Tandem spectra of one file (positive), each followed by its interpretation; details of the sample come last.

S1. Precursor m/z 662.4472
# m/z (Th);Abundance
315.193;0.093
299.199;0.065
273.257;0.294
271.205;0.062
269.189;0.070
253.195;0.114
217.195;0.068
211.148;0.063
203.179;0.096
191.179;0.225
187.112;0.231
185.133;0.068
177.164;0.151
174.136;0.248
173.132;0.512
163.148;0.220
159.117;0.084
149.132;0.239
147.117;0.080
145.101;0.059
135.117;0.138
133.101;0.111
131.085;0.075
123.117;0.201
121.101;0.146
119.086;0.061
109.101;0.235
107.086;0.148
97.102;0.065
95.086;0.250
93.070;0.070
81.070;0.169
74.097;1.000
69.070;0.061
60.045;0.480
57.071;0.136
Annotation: Fragments with one fitting formula: 163.148 C12H19+, 149.132 C11H17+, 119.086 C9H11+, 109.101 C8H13+, 107.086 C8H11+, 97.102 C7H13+, 95.086 C7H11+, 93.070 C7H9+, 81.070 C6H9+, 74.097 C4H12N+, 69.070 C5H9+. Eluted at 602 s.

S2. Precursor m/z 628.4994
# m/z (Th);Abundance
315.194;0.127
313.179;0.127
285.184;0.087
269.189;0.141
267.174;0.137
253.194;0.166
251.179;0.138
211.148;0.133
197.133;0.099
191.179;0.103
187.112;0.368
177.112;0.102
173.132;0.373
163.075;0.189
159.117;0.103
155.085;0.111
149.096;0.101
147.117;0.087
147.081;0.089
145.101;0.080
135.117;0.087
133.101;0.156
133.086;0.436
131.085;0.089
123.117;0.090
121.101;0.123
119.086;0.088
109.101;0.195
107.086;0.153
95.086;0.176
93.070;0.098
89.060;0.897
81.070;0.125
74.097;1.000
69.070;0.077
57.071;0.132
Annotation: Tentative composition C32H70NO10+. Likely class: Organooxygen compounds. This scan alone may not settle the call. Estimated probability 0.86. Eluted at 603 s.
Peaks: m/z 267.174 C19H23O+; m/z 251.179 C19H23+; m/z 211.148 C16H19+; m/z 197.133 C15H17+; m/z 191.179 C14H23+; m/z 187.112 C13H15O+; m/z 177.112 C8H17O4+; m/z 163.075 C10H11O2+; m/z 155.085 C12H11+; m/z 149.096 C10H13O+; m/z 147.081 C10H11O+; m/z 119.086 C9H11+; m/z 109.101 C8H13+; m/z 107.086 C8H11+; m/z 95.086 C7H11+; m/z 93.070 C7H9+; m/z 89.060 C4H9O2+; m/z 81.070 C6H9+; m/z 69.070 C5H9+; m/z 57.071 C4H9+

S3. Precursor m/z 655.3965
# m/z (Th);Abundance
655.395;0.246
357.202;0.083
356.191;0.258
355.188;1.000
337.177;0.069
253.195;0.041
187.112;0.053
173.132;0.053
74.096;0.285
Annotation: Likely formula C40H56O6 ([M+Na]+, ion C40H56NaO6+). Likely class: Prenol lipids. Estimated probability 0.87. Eluted at 605 s.
Peaks: m/z 655.395 precursor; m/z 355.188 C20H28NaO4+; m/z 337.177 C20H26NaO3+; m/z 253.195 C19H25+; m/z 187.112 C13H15O+

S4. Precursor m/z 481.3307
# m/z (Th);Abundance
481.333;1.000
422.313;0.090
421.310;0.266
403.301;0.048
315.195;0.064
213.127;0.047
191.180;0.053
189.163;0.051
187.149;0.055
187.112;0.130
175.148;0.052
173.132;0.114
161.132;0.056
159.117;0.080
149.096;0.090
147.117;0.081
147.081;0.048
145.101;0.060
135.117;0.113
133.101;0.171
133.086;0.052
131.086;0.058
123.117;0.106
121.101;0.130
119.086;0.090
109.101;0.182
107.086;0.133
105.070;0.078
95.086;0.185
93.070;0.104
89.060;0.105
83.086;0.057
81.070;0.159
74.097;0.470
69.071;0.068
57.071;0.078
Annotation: Tentative composition C31H45O4+. Another ion of the same compound would help confirm this. Estimated probability 0.79. Eluted at 605 s.
Peaks: m/z 481.333 precursor; m/z 421.310 C29H41O2+ (C2H4O2 lost); m/z 403.301 C29H39O+ (C2H6O3 lost); m/z 315.195 C20H27O3+; m/z 213.127 C15H17O+; m/z 191.180 C14H23+; m/z 189.163 C14H21+; m/z 187.149 C14H19+; m/z 187.112 C13H15O+; m/z 175.148 C13H19+; m/z 161.132 C12H17+; m/z 149.096 C10H13O+; m/z 147.081 C10H11O+; m/z 119.086 C9H11+; m/z 109.101 C8H13+; m/z 107.086 C8H11+; m/z 105.070 C8H9+; m/z 95.086 C7H11+; m/z 93.070 C7H9+; m/z 83.086 C6H11+; m/z 81.070 C6H9+; m/z 69.071 C5H9+; m/z 57.071 C4H9+

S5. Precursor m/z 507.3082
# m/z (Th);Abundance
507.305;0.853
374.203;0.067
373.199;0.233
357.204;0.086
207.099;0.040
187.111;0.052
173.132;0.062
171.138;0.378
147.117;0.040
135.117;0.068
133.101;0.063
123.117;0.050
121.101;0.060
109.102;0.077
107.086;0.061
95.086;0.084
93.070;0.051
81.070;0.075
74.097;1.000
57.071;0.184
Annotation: Fragments with one fitting formula: 171.138 C10H19O2+, 109.102 C8H13+, 107.086 C8H11+, 95.086 C7H11+, 93.070 C7H9+, 81.070 C6H9+, 74.097 C4H12N+. Eluted at 605 s.

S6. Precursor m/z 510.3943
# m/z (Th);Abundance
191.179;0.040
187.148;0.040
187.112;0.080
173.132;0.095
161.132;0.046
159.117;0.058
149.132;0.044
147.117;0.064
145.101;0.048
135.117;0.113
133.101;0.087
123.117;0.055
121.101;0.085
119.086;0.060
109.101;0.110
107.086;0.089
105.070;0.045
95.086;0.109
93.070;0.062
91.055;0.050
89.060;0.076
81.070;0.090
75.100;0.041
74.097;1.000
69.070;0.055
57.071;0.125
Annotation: Tentative composition C33H52NO3+. Estimated probability 0.79. Eluted at 606 s.
Peaks: m/z 191.179 C14H23+; m/z 187.148 C14H19+; m/z 187.112 C13H15O+; m/z 161.132 C12H17+; m/z 149.132 C11H17+; m/z 119.086 C9H11+; m/z 109.101 C8H13+; m/z 107.086 C8H11+; m/z 105.070 C8H9+; m/z 95.086 C7H11+; m/z 93.070 C7H9+; m/z 91.055 C7H7+; m/z 81.070 C6H9+; m/z 69.070 C5H9+; m/z 57.071 C4H9+

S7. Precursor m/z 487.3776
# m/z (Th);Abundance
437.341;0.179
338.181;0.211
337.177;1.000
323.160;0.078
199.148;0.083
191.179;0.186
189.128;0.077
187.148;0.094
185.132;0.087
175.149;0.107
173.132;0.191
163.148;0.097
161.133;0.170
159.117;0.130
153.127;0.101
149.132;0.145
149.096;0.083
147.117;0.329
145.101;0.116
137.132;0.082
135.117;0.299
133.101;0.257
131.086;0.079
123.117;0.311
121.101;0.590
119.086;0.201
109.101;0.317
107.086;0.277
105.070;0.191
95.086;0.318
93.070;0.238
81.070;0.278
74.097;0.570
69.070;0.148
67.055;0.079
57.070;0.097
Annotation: Ion formula C31H51O4+; adduct and structure open. Estimated probability 1.00. Eluted at 606 s.
Peaks: m/z 437.341 C30H45O2+ (CH6O2 lost); m/z 199.148 C15H19+; m/z 191.179 C14H23+; m/z 189.128 C13H17O+; m/z 187.148 C14H19+; m/z 185.132 C14H17+; m/z 175.149 C13H19+; m/z 163.148 C12H19+; m/z 161.133 C12H17+; m/z 153.127 C10H17O+; m/z 149.132 C11H17+; m/z 149.096 C10H13O+; m/z 137.132 C10H17+; m/z 119.086 C9H11+; m/z 109.101 C8H13+; m/z 107.086 C8H11+; m/z 105.070 C8H9+; m/z 95.086 C7H11+; m/z 93.070 C7H9+; m/z 81.070 C6H9+; m/z 69.070 C5H9+; m/z 67.055 C5H7+; m/z 57.070 C4H9+

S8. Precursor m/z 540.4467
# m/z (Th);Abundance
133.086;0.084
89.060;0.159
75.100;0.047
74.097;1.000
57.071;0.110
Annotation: Ion formula C28H62NO8+; adduct and structure open. Likely class: Organooxygen compounds. This scan alone may not settle the call. Estimated probability 0.92. Eluted at 606 s.
Peaks: m/z 57.071 C4H9+

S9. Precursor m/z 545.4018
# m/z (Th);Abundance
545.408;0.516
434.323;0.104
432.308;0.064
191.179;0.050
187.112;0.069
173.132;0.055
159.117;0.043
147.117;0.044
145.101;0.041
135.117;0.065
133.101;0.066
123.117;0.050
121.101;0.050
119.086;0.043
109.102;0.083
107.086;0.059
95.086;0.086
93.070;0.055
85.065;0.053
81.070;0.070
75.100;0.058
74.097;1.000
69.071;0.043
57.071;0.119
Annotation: Tentative composition C33H54NO5+. The selected precursor is its M+1 isotope peak. Estimated probability 0.66. Eluted at 607 s.

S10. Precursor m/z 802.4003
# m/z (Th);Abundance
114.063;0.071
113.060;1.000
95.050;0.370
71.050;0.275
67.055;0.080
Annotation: Fragments with one fitting formula: 113.060 C6H9O2+, 95.050 C6H7O+, 71.050 C4H7O+. Eluted at 608 s.

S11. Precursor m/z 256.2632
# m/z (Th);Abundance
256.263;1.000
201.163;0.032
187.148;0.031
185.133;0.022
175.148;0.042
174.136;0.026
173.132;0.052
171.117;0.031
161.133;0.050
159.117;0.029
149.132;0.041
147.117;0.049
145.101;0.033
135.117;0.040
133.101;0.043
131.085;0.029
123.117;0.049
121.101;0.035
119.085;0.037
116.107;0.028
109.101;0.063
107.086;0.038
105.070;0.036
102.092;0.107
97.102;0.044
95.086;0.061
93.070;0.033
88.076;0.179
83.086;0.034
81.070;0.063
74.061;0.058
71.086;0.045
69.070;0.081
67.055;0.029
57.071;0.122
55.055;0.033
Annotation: [M+H]+ of C16H33NO; probably Palmitamide, CCCCCCCCCCCCCCCC(N)=O or a near isomer. Estimated probability 0.81. Eluted at 608 s.
Peaks: m/z 256.263 precursor; m/z 116.107 C6H14NO+; m/z 109.101 C8H13+; m/z 107.086 C8H11+; m/z 102.092 C5H12NO+; m/z 97.102 C7H13+; m/z 95.086 C7H11+; m/z 93.070 C7H9+; m/z 88.076 C4H10NO+; m/z 83.086 C6H11+; m/z 81.070 C6H9+; m/z 74.061 C3H8NO+; m/z 71.086 C5H11+; m/z 69.070 C5H9+; m/z 67.055 C5H7+; m/z 57.071 C4H9+; m/z 55.055 C4H7+
Chance of each structure for C16H33NO [M+H]+: Palmitamide, CCCCCCCCCCCCCCCC(N)=O, p=46%; none of these, p=54%

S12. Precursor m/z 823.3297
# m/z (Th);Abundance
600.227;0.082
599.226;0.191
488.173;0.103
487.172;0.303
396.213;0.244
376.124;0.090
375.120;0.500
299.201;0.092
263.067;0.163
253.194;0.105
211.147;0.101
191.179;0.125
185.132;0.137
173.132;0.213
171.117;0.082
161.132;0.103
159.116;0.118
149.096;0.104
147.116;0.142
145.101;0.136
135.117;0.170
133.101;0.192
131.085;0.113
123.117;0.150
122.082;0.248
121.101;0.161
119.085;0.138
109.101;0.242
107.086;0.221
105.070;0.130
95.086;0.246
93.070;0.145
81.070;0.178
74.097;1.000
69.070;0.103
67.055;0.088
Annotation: Fragments with one fitting formula: 171.117 C13H15+, 122.082 C4H12NO3+, 119.085 C9H11+, 109.101 C8H13+, 107.086 C8H11+, 105.070 C8H9+, 95.086 C7H11+, 93.070 C7H9+, 81.070 C6H9+, 74.097 C4H12N+, 69.070 C5H9+, 67.055 C5H7+. Eluted at 608 s.

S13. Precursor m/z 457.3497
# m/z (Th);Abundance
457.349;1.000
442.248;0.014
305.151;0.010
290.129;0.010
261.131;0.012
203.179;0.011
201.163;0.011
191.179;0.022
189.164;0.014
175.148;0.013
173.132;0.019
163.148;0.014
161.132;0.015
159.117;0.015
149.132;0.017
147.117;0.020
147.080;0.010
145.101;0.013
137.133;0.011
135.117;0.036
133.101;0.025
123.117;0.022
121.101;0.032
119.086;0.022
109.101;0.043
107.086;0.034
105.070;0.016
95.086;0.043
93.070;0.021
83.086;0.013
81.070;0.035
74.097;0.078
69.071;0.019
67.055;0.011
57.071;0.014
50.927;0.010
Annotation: Fragments with one fitting formula: 163.148 C12H19+, 161.132 C12H17+, 149.132 C11H17+, 137.133 C10H17+, 119.086 C9H11+, 109.101 C8H13+, 107.086 C8H11+, 105.070 C8H9+, 95.086 C7H11+, 93.070 C7H9+, 81.070 C6H9+, 74.097 C4H12N+, 67.055 C5H7+. Eluted at 608 s.

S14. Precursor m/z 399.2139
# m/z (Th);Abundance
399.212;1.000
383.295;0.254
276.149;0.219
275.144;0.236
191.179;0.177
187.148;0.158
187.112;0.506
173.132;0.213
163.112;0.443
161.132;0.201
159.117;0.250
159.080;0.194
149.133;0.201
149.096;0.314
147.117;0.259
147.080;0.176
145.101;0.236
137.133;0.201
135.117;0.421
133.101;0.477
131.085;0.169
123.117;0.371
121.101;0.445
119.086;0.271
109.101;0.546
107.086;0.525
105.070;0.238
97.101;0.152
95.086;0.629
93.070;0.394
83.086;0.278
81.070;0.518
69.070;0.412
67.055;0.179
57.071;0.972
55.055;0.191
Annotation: Fragments with one fitting formula: 163.112 C11H15O+, 161.132 C12H17+, 159.080 C11H11O+, 149.133 C11H17+, 149.096 C10H13O+, 147.080 C10H11O+, 137.133 C10H17+, 119.086 C9H11+, 109.101 C8H13+, 107.086 C8H11+, 105.070 C8H9+, 97.101 C7H13+, 95.086 C7H11+, 93.070 C7H9+, 83.086 C6H11+, 81.070 C6H9+, 69.070 C5H9+. Eluted at 610 s.

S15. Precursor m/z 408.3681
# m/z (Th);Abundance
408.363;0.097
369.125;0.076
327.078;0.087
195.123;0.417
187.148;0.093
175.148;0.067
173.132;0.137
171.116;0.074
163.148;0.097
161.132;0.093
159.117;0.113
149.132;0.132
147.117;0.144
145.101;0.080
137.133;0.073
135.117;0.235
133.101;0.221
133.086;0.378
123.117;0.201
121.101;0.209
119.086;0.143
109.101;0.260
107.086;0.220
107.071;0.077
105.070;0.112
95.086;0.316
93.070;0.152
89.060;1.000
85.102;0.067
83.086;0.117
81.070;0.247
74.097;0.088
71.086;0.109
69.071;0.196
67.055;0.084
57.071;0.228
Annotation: [M+NH4]+ of C22H46O5; a weak lead is 2-[2-[2-(2-tetradecoxyethoxy)ethoxy]ethoxy]ethanol, CCCCCCCCCCCCCCOCCOCCOCCOCCO or something close to it. This scan alone may not settle the call. Estimated probability 0.63. Eluted at 610 s.
Peaks: m/z 195.123 C8H19O5+; m/z 187.148 C14H19+; m/z 175.148 C13H19+; m/z 163.148 C12H19+; m/z 161.132 C12H17+; m/z 149.132 C11H17+; m/z 137.133 C10H17+; m/z 119.086 C9H11+; m/z 109.101 C8H13+; m/z 107.086 C8H11+; m/z 107.071 C4H11O3+; m/z 105.070 C8H9+; m/z 95.086 C7H11+; m/z 93.070 C7H9+; m/z 85.102 C6H13+; m/z 83.086 C6H11+; m/z 81.070 C6H9+; m/z 71.086 C5H11+; m/z 69.071 C5H9+; m/z 67.055 C5H7+; m/z 57.071 C4H9+
Chance of each structure for C22H46O5 [M+NH4]+: 2-[2-[2-(2-tetradecoxyethoxy)ethoxy]ethoxy]ethanol, CCCCCCCCCCCCCCOCCOCCOCCOCCO, p=63%; none of these, p=37%

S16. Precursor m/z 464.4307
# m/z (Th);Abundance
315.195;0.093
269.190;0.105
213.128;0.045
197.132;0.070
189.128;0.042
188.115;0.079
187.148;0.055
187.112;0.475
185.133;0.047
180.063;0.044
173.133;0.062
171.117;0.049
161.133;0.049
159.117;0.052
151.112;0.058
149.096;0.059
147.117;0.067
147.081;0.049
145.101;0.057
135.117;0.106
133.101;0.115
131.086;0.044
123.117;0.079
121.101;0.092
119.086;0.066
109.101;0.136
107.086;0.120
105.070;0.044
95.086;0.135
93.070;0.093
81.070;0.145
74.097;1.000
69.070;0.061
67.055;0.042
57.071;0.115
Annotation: Tentative composition C26H58NO5+. This spectrum alone may not be enough to confirm it. Estimated probability 0.61. Eluted at 610 s.
Peaks: m/z 187.148 C14H19+; m/z 161.133 C12H17+; m/z 151.112 C10H15O+; m/z 149.096 C10H13O+; m/z 119.086 C9H11+; m/z 109.101 C8H13+; m/z 107.086 C8H11+; m/z 105.070 C8H9+; m/z 95.086 C7H11+; m/z 93.070 C7H9+; m/z 81.070 C6H9+; m/z 69.070 C5H9+; m/z 67.055 C5H7+; m/z 57.071 C4H9+

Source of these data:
Source given for the study: environmental samples
Mass spectrometer: Q Exactive HF
Preparation in this study: Soil extracts analysed by LC-MS/MS on a Q Exactive HF in positive mode.
Setting: forest
Method: positive mode LC-MS/MS, Q Exactive HF
Material: forest soil
Project: Tuebingen Forest Soil Meta-Metabolome
Accession: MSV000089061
